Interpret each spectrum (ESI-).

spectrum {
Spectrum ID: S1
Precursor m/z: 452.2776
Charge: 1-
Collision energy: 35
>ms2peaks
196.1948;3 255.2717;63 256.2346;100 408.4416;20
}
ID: The ion is C21H43NO7P-. A better scan would help confirm this. Observed at 84.2 min.

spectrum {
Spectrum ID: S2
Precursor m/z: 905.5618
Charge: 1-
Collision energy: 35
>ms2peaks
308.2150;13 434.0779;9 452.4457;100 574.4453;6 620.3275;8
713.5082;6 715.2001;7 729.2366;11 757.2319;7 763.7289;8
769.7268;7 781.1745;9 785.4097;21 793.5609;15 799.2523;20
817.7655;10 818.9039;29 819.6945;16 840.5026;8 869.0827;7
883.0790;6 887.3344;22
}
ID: Tentatively the lipid LPE 16:0 (C21H44NO7P, [2M-H]-). This ion alone may not settle the call. Observed at 84.2 min.
Fragment ions: 434.0779 C16H22NO9P2-; 452.4457 C29H58NO2-

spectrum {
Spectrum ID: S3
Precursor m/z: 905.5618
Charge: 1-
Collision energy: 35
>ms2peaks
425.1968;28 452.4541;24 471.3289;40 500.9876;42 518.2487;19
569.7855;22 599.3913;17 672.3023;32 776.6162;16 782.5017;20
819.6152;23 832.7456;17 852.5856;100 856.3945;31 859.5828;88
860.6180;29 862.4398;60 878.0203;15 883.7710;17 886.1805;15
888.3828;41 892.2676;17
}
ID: Tentative composition C42H87N2O14P2-. This ion alone may not settle the call. Much of the strong signal is not assigned to this ion. Observed at 84.2 min.

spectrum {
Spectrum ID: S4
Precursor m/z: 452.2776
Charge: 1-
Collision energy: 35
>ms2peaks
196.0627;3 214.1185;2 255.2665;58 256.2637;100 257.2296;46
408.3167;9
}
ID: Tentative composition C21H43NO7P-. Observed at 84.2 min.

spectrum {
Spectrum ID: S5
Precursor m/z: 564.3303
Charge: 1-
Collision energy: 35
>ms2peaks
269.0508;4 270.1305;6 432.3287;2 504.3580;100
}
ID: The ion is C27H51NO9P-. A better scan would help confirm this. Observed at 84.2 min.

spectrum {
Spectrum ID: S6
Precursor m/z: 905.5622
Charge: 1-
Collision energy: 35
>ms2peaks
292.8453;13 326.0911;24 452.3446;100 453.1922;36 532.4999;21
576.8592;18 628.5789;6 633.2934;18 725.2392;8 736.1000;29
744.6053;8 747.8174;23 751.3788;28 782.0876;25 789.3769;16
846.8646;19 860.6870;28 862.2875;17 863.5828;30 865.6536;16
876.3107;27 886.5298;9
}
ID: Tentative composition C42H87N2O14P2-. This ion alone may not settle the call. Much of the strong signal is not assigned to this ion. Observed at 84.3 min.

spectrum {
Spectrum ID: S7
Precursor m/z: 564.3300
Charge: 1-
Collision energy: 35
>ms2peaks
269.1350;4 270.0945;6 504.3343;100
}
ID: The ion is C27H51NO9P-. A better scan would help confirm this. Observed at 84.3 min.

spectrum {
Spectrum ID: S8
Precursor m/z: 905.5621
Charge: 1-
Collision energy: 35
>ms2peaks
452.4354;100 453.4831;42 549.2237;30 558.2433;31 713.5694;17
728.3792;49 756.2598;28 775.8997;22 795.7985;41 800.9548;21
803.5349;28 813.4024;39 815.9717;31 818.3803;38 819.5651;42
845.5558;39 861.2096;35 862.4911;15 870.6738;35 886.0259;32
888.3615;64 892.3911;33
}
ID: Tentative composition C42H87N2O14P2-. This ion alone may not settle the call. Much of the strong signal is not assigned to this ion. Observed at 84.3 min.

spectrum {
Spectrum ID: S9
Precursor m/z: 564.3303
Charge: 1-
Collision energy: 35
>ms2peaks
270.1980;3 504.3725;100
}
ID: Tentative composition C27H51NO9P-. Much of the strong signal is not assigned to this ion. Observed at 84.3 min.

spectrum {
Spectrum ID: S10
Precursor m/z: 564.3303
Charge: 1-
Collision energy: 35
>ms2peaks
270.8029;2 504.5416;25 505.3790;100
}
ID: The ion is C27H51NO9P-. A better scan would help confirm this. Much of the strong signal is not assigned to this ion. Observed at 84.3 min.

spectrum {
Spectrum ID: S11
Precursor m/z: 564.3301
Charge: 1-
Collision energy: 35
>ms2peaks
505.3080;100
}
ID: The ion is C27H51NO9P-. A better scan would help confirm this. Much of the strong signal is not assigned to this ion. Observed at 84.4 min.

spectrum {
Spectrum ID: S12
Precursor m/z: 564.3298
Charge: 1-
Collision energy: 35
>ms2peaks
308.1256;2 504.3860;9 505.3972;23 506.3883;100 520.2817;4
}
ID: The ion is C27H51NO9P-. A better scan would help confirm this. Much of the strong signal is not assigned to this ion. Observed at 84.5 min.

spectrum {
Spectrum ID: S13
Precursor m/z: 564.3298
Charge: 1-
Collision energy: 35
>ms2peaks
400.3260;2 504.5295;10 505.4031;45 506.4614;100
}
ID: The ion is C27H51NO9P-. A better scan would help confirm this. Much of the strong signal is not assigned to this ion. Observed at 84.5 min.

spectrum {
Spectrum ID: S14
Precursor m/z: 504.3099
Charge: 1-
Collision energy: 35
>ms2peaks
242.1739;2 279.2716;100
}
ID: Tentative composition C25H47NO7P-. This ion alone may not settle the call. Observed at 84.5 min.

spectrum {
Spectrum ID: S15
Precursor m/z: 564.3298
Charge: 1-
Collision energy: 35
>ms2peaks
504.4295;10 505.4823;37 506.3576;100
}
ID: The ion is C27H51NO9P-. A better scan would help confirm this. Much of the strong signal is not assigned to this ion. Observed at 84.5 min.

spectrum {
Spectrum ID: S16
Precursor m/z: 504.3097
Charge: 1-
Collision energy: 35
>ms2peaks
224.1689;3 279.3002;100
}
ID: Tentative composition C25H47NO7P-. This ion alone may not settle the call. Observed at 84.5 min.

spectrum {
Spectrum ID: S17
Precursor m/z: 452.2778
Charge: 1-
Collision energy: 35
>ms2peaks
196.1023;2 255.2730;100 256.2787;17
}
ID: Tentative composition C21H43NO7P-. A better scan would help confirm this. Observed at 84.6 min.

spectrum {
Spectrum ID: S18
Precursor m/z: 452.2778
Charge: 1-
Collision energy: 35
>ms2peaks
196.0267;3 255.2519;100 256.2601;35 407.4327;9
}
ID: Tentative composition C21H43NO7P-. A better scan would help confirm this. Observed at 84.6 min.

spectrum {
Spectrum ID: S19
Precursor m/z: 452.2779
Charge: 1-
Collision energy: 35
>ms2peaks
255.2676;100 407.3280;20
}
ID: Tentative composition C21H43NO7P-. A better scan would help confirm this. Observed at 84.7 min.

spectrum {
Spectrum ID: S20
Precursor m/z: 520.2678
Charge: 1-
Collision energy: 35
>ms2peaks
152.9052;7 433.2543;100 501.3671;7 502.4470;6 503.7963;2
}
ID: Tentative composition C24H43NO9P-. A better scan would help confirm this. Observed at 84.9 min.

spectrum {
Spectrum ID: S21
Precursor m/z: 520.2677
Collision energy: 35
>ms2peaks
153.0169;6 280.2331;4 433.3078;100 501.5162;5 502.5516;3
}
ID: Tentative composition C24H43NO9P-. A better scan would help confirm this. Observed at 84.9 min.

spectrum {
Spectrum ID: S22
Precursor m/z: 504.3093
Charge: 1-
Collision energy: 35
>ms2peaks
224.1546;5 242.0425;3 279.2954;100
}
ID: The ion is C25H47NO7P-. A better scan would help confirm this. Observed at 85.0 min.

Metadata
Listed for the study as a whole: Petroselinum crispum, blank sample
MS platform: LTQ-FT (Thermo Fisher Scientific)
This injection: tissue: root; organism: Petroselinum crispum; cultivar: Paramount; treatment: cultivation shelf grown, 34S labeled
Dataset: LC-MS analysis of parsley
Accession: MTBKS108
